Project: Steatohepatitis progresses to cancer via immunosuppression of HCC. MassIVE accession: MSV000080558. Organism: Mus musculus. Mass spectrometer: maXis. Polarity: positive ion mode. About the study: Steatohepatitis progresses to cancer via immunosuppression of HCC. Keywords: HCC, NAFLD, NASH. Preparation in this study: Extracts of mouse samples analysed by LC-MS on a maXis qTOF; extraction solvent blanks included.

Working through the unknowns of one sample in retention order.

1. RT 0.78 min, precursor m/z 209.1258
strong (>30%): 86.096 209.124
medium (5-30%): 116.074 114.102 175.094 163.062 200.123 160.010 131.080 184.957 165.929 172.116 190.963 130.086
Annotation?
Losses from the precursor: C6H6 to 131.080. By mass alone: 131.080 C5H11N2O2+, 114.102 C5H12N3+, 86.096 C5H12N+. No confident formula. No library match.

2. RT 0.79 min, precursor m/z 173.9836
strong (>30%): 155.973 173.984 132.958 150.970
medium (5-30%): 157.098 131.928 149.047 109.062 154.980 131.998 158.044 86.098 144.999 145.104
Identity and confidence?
Losses from the precursor: H2O to 155.973. Tentative composition C5H4NO4S+. This scan alone may not settle the call.

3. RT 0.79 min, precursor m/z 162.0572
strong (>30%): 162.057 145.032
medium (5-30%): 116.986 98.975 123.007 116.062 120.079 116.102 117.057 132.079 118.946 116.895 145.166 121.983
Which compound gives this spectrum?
Tentative composition C6H12NO2S+.
